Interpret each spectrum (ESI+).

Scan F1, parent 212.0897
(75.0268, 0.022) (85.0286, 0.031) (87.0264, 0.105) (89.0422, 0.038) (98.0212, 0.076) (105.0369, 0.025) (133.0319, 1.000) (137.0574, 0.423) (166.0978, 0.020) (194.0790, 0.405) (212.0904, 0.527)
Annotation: The ion is C8H15NNaO4+. This ion alone may not settle the call. Observed at 0.9 min.

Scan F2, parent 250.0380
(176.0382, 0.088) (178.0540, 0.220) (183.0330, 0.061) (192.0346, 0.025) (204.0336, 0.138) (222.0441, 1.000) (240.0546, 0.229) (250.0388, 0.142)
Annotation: Probably not a sample metabolite as such: calcium adduct ion, CaC10H12NO4+. Observed at 0.9 min.

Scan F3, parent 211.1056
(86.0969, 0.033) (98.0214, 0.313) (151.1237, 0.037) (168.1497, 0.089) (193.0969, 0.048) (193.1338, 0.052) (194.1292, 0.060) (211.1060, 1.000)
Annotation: Likely formula C8H16N2O3 ([M+Na]+, ion C8H16N2NaO3+). Observed at 1.0 min.
Assigned peaks: 211.1060 precursor; 98.0214 C2H5NNaO2+; 86.0969 C5H12N+

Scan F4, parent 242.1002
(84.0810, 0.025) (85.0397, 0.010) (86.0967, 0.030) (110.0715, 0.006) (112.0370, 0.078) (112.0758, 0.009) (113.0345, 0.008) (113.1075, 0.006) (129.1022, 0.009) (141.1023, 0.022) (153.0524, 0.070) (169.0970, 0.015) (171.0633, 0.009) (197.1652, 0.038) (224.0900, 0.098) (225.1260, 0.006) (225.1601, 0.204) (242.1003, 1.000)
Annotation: The ion is C9H17NNaO5+. Observed at 1.1 min.
Assigned peaks: 242.1003 precursor; 224.0900 C9H15NNaO4+; 171.0633 C6H12NaO4+; 153.0524 C6H10NaO3+; 112.0758 C6H10NO+; 112.0370 C3H7NNaO2+; 86.0967 C5H12N+; 84.0810 C5H10N+

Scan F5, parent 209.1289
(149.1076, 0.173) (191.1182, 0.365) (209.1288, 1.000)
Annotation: The ion is C11H17N2O2+. Observed at 1.4 min.
Assigned peaks: 209.1288 precursor; 191.1182 C11H15N2O+; 149.1076 C9H13N2+

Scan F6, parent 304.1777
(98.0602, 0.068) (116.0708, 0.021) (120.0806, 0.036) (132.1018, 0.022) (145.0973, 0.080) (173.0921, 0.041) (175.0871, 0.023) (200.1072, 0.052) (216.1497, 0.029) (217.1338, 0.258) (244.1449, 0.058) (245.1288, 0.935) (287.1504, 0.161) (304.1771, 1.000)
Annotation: Likely N=C(N)NCCCC1NC(=O)C(Cc2ccccc2)NC1=O or a close isomer (C15H21N5O2, [M+H]+). Likely class: Carboxylic acids and derivatives. Observed at 1.8 min.
Assigned peaks: 304.1771 precursor; 287.1504 C15H19N4O2+; 245.1288 C14H17N2O2+; 244.1449 C14H18N3O+; 217.1338 C13H17N2O+; 200.1072 C13H14NO+; 145.0973 C6H13N2O2+; 98.0602 C5H8NO+
Structure candidates for C15H21N5O2 [M+H]+, most likely first: N=C(N)NCCCC1NC(=O)C(Cc2ccccc2)NC1=O 0.74; something else 0.26

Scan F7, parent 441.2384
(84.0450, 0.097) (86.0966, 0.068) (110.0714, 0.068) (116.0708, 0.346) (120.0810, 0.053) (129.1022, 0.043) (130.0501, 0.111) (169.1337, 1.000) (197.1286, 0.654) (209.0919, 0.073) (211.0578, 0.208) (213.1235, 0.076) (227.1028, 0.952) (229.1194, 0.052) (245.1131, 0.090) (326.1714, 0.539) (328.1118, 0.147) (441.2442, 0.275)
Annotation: Fragments with one fitting formula: 169.1337 C9H17N2O+, 130.0501 C5H8NO3+, 120.0810 C8H10N+, 116.0708 C5H10NO2+, 110.0714 C5H8N3+, 86.0966 C5H12N+, 84.0450 C4H6NO+. Formula: undetermined. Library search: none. Observed at 2.0 min.

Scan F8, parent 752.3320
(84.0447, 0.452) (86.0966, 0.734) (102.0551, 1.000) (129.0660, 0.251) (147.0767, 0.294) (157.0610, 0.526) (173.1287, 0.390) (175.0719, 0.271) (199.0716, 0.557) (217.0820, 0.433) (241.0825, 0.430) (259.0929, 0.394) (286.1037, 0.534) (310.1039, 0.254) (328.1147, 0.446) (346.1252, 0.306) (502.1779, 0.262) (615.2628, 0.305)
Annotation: Tentative composition C29H50N7O16+. Observed at 2.0 min.
Assigned peaks: 310.1039 C13H16N3O6+; 286.1037 C11H16N3O6+; 259.0929 C10H15N2O6+; 241.0825 C10H13N2O5+; 217.0820 C8H13N2O5+; 199.0716 C8H11N2O4+; 175.0719 C6H11N2O4+; 173.1287 C8H17N2O2+; 157.0610 C6H9N2O3+; 147.0767 C5H11N2O3+; 129.0660 C5H9N2O2+; 102.0551 C4H8NO2+; 86.0966 C5H12N+; 84.0447 C4H6NO+

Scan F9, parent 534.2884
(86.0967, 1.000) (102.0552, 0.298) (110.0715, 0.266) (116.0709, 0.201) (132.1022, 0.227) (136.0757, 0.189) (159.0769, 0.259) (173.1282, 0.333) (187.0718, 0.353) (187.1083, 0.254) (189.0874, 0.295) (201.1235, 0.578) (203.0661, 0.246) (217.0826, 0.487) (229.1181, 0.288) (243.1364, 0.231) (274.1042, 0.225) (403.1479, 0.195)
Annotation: Fragments with one fitting formula: 159.0769 C6H11N2O3+, 136.0757 C8H10NO+, 132.1022 C6H14NO2+, 116.0709 C5H10NO2+, 110.0715 C5H8N3+, 102.0552 C4H8NO2+, 86.0967 C5H12N+. Often a marker: 136.0757 (tyrosine immonium), 110.0715 (histidine immonium), 86.0967 (leucine or isoleucine immonium); isomers are possible. Formula: undetermined. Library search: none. Observed at 2.0 min.

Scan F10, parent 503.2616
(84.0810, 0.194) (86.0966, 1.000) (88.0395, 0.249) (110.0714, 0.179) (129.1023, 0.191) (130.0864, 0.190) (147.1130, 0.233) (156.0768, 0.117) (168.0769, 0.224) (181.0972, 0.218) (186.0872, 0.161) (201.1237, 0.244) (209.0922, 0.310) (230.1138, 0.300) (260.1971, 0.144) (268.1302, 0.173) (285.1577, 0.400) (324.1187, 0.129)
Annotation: Likely formula C24H34N6O6 ([M+H]+, ion C24H35N6O6+). A better scan would help confirm this. Observed at 2.0 min.
Assigned peaks: 324.1187 C14H18N3O6+; 285.1577 C14H23NO5+•; 268.1302 C12H18N3O4+; 260.1971 C12H26N3O3+; 230.1138 C9H16N3O4+; 209.0922 C10H13N2O3+; 201.1237 C9H17N2O3+; 186.0872 C7H12N3O3+; 181.0972 C9H13N2O2+; 168.0769 C7H10N3O2+; 156.0768 C6H10N3O2+; 147.1130 C6H15N2O2+; 130.0864 C6H12NO2+; 129.1023 C6H13N2O+; 110.0714 C5H8N3+; 88.0395 C3H6NO2+; 86.0966 C5H12N+; 84.0810 C5H10N+
Structure candidates for C24H34N6O6 [M+H]+, most likely first: CC(C)C(NC(=O)C(NC(=O)C(Cc1cnc[nH]1)NC(=O)C(N)Cc1ccccc1)C(C)O)C(=O)O (in silico) 0.18; something else 0.82

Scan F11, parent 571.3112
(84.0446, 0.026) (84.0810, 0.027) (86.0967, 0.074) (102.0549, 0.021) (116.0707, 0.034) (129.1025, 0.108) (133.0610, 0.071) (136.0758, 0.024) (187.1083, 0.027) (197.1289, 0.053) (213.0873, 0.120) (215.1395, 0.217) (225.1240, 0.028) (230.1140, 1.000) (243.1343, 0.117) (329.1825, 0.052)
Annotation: [M+H]+ of C25H42N6O9; a weak lead is CCC(C)C(NC(=O)C(N)CCC(=O)O)C(=O)NC(C(=O)N1CCCC1C(=O)NC(CC(N)=O)C(=O)O)C(C)C or something close to it. Likely class: Polypeptides. Observed at 2.1 min.
Assigned peaks: 329.1825 C14H25N4O5+; 243.1343 C11H19N2O4+; 230.1140 C9H16N3O4+; 215.1395 C10H19N2O3+; 213.0873 C9H13N2O4+; 197.1289 C10H17N2O2+; 133.0610 C4H9N2O3+; 129.1025 C6H13N2O+; 86.0967 C5H12N+
Structure candidates for C25H42N6O9 [M+H]+, most likely first: CCC(C)C(NC(=O)C(N)CCC(=O)O)C(=O)NC(C(=O)N1CCCC1C(=O)NC(CC(N)=O)C(=O)O)C(C)C 0.28; something else 0.72

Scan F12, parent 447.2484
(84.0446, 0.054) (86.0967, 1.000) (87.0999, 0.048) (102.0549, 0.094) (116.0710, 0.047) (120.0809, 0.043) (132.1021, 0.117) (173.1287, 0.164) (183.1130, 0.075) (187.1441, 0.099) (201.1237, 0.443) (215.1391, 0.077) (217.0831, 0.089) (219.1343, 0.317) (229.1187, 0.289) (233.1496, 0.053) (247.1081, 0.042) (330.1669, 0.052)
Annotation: Fragments with one fitting formula: 173.1287 C8H17N2O2+, 132.1021 C6H14NO2+, 102.0549 C4H8NO2+, 86.0967 C5H12N+, 84.0446 C4H6NO+. Often a marker: 86.0967 (leucine or isoleucine immonium); isomers are possible. Formula: undetermined. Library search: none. Observed at 2.1 min.

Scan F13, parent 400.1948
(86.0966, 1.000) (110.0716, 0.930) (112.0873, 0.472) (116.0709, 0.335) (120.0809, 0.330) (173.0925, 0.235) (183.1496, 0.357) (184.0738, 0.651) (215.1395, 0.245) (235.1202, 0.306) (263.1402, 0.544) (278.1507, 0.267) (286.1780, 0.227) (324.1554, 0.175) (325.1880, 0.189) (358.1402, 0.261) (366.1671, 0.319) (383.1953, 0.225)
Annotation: Fragments with one fitting formula: 173.0925 C7H13N2O3+, 120.0809 C8H10N+, 116.0709 C5H10NO2+, 112.0873 C5H10N3+, 110.0716 C5H8N3+, 86.0966 C5H12N+. Often a marker: 120.0809 (phenylalanine immonium), 110.0716 (histidine immonium); isomers are possible. Formula: undetermined. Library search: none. Observed at 2.1 min.

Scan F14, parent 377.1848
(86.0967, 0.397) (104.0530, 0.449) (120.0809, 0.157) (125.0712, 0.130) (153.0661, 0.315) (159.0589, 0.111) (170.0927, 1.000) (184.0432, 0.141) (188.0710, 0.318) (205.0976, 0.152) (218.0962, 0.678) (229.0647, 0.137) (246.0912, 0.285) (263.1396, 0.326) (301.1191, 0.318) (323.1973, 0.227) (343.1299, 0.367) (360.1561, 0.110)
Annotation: Fragments with one fitting formula: 170.0927 C7H12N3O2+, 153.0661 C7H9N2O2+, 125.0712 C6H9N2O+, 120.0809 C8H10N+, 86.0967 C5H12N+. Often a marker: 120.0809 (phenylalanine immonium), 86.0967 (leucine or isoleucine immonium); isomers are possible. Ranked ion formulas (unconfirmed): C15H29N4O5S+, score 0.24. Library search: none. Observed at 2.1 min.

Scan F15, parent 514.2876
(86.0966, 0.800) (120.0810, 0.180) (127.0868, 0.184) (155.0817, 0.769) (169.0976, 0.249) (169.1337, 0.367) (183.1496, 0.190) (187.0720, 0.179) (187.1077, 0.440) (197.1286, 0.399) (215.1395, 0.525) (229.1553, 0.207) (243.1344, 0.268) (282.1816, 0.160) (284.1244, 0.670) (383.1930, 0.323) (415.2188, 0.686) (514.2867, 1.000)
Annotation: Likely formula C23H39N5O8 ([M+H]+, ion C23H40N5O8+). Observed at 2.1 min.
Assigned peaks: 514.2867 precursor; 415.2188 C18H31N4O7+; 383.1930 C17H27N4O6+; 284.1244 C12H18N3O5+; 282.1816 C14H24N3O3+; 243.1344 C11H19N2O4+; 229.1553 C11H21N2O3+; 215.1395 C10H19N2O3+; 197.1286 C10H17N2O2+; 187.1077 C8H15N2O3+; 187.0720 C7H11N2O4+; 183.1496 C10H19N2O+; 169.1337 C9H17N2O+; 169.0976 C8H13N2O2+; 155.0817 C7H11N2O2+; 127.0868 C6H11N2O+; 120.0810 C8H10N+; 86.0966 C5H12N+

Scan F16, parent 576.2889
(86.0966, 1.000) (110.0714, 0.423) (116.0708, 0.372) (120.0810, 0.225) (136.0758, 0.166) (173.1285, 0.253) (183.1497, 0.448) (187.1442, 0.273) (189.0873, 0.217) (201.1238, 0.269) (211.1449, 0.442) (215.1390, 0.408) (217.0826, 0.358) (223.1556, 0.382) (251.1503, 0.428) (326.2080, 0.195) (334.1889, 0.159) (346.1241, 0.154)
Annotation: Likely formula C24H41N5O11 ([M+H]+, ion C24H42N5O11+). Likely class: Carboxylic acids and derivatives. A better scan would help confirm this. Observed at 2.1 min.
Assigned peaks: 346.1241 C13H20N3O8+; 326.2080 C16H28N3O4+; 223.1556 C11H19N4O+; 217.0826 C8H13N2O5+; 215.1390 C10H19N2O3+; 211.1449 C11H19N2O2+; 201.1238 C9H17N2O3+; 189.0873 C7H13N2O4+; 187.1442 C9H19N2O2+; 183.1497 C10H19N2O+; 173.1285 C8H17N2O2+; 136.0758 C8H10NO+; 120.0810 C8H10N+; 116.0708 C5H10NO2+; 110.0714 C5H8N3+; 86.0966 C5H12N+

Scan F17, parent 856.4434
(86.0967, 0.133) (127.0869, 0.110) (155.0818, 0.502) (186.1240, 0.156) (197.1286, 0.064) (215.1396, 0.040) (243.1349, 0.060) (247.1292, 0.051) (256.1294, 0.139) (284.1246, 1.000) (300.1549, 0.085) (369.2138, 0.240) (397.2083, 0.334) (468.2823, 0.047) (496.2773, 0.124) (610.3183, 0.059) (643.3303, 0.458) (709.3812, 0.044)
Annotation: Likely formula C37H61N9O14 ([M+H]+, ion C37H62N9O14+). Likely class: Carboxylic acids and derivatives. Observed at 2.1 min.
Assigned peaks: 643.3303 C28H47N6O11+; 300.1549 C13H22N3O5+; 284.1246 C12H18N3O5+; 256.1294 C11H18N3O4+; 247.1292 C10H19N2O5+; 215.1396 C10H19N2O3+; 197.1286 C10H17N2O2+; 186.1240 C8H16N3O2+; 155.0818 C7H11N2O2+; 127.0869 C6H11N2O+; 86.0967 C5H12N+

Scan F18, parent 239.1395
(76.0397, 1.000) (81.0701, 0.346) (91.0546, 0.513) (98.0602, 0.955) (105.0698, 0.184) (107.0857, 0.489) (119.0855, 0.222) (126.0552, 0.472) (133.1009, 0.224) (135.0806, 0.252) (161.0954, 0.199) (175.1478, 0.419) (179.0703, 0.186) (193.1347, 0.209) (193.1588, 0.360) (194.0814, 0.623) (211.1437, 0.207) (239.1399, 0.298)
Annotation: Tentative composition C12H19N2O3+. This ion alone may not settle the call. Observed at 2.3 min.
Assigned peaks: 239.1399 precursor; 211.1437 C11H19N2O2+; 194.0814 C10H12NO3+; 193.1347 C11H17N2O+; 179.0703 C10H11O3+; 161.0954 C11H13O+; 135.0806 C9H11O+; 133.1009 C10H13+; 126.0552 C6H8NO2+; 119.0855 C9H11+; 107.0857 C8H11+; 105.0698 C8H9+; 98.0602 C5H8NO+; 91.0546 C7H7+; 81.0701 C6H9+; 76.0397 C2H6NO2+

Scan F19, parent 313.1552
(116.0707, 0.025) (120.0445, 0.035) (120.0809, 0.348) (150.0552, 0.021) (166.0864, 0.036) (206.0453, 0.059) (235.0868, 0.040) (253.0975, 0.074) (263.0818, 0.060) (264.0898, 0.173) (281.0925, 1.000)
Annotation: Likely formula C18H20N2O3 ([M+H]+, ion C18H21N2O3+). Much of the strong signal is not assigned to this ion. Observed at 2.3 min.

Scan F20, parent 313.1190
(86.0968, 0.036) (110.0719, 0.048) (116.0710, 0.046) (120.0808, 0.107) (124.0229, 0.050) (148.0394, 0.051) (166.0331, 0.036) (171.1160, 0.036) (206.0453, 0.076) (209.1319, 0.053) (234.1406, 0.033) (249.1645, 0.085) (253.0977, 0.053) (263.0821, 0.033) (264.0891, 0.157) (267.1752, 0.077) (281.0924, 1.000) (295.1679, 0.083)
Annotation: Likely formula C17H16N2O4 ([M+H]+, ion C17H17N2O4+). Observed at 2.3 min.
Assigned peaks: 281.0924 C16H13N2O3+; 264.0891 C16H12N2O2+•; 253.0977 C15H13N2O2+; 209.1319 C16H17+; 206.0453 C10H8NO4+; 148.0394 C8H6NO2+; 120.0808 C8H10N+; 116.0710 C5H10NO2+

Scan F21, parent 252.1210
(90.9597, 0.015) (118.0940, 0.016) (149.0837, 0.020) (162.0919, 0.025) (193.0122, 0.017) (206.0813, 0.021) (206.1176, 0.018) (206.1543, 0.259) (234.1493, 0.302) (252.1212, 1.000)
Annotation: The ion is C11H19NNaO4+. This ion alone may not settle the call. Observed at 2.4 min.

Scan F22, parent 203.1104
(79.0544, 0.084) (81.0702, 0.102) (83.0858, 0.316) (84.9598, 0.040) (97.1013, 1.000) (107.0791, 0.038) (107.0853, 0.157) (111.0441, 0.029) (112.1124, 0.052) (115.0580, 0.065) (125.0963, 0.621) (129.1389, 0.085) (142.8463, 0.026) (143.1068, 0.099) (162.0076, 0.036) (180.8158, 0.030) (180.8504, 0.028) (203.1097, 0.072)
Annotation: Tentative composition C10H19O2S+. Observed at 2.5 min.
Assigned peaks: 203.1097 precursor; 143.1068 C8H15O2+; 125.0963 C8H13O+; 115.0580 C6H11S+; 107.0853 C8H11+; 97.1013 C7H13+; 83.0858 C6H11+; 81.0702 C6H9+; 79.0544 C6H7+

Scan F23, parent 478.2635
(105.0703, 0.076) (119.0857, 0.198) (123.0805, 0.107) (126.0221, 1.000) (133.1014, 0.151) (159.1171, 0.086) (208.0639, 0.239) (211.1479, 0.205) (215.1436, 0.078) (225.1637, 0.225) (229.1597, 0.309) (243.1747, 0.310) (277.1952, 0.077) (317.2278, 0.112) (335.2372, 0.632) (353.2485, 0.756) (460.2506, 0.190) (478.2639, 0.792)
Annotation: Likely formula C26H43NO7S ([M+H-2H2O]+, ion C26H40NO5S+). Likely class: Steroids and steroid derivatives. Observed at 2.6 min.
Assigned peaks: 478.2639 precursor; 460.2506 C26H38NO4S+; 353.2485 C24H33O2+; 335.2372 C24H31O+; 317.2278 C24H29+; 277.1952 C21H25+; 243.1747 C17H23O+; 229.1597 C16H21O+; 225.1637 C17H21+; 215.1436 C15H19O+; 211.1479 C16H19+; 208.0639 C7H14NO4S+; 159.1171 C12H15+; 133.1014 C10H13+; 126.0221 C2H8NO3S+; 123.0805 C8H11O+; 119.0857 C9H11+; 105.0703 C8H9+
Structure candidates, most likely first: CC(CCC(=O)NCCS(=O)(=O)O)C1CCC2C3C=CC4CC(=O)CCC4(C)C3CC(O)C12C as [M+H-H2O]+ (in silico) 0.07; CC(CCC(=O)NCCS(=O)(=O)O)C1CCC2=C3CCC4CC(=O)CCC4(C)C3C=CC21C as [M+H]+ (in silico) 0.04; something else 0.89

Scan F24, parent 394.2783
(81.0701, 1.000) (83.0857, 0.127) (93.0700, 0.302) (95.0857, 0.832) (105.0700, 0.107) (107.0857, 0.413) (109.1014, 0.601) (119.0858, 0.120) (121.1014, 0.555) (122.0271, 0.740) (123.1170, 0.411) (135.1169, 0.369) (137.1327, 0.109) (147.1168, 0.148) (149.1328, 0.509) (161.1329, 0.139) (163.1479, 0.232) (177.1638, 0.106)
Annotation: [M+H]+ of C23H39NO2S; best candidate, uncertain: S-geranylgeranyl-cysteine, CC(C)=CCCC(C)=CCCC(C)=CCCC(C)=CCSCC(N)C(=O)O. Likely class: Prenol lipids. Observed at 5.9 min.
Assigned peaks: 177.1638 C13H21+; 163.1479 C12H19+; 161.1329 C12H17+; 149.1328 C11H17+; 147.1168 C11H15+; 137.1327 C10H17+; 135.1169 C10H15+; 123.1170 C9H15+; 122.0271 C3H8NO2S+; 121.1014 C9H13+; 119.0858 C9H11+; 109.1014 C8H13+; 107.0857 C8H11+; 105.0700 C8H9+; 95.0857 C7H11+; 93.0700 C7H9+; 83.0857 C6H11+; 81.0701 C6H9+
Structure candidates for C23H39NO2S [M+H]+, most likely first: S-geranylgeranyl-cysteine, CC(C)=CCCC(C)=CCCC(C)=CCCC(C)=CCSCC(N)C(=O)O 0.59; CC(C)=CCCC(C)=CCC(C=C(C)CCC=C(C)C)SCC(N)C(=O)O 0.06; CC(C)=CCCC(C)=CCCC(C)=CCCC(C)=CCNC(CS)C(=O)O 0.05; CC(C)=CCCC(C)=CCCC(C)=CCCC(C)=CCOC(=O)C(N)CS 0.03; something else 0.27

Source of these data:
Source: Mus musculus
Instrument: Q Exactive
Material: feces
Study: IHCair BSH mouse fecal QE
Repository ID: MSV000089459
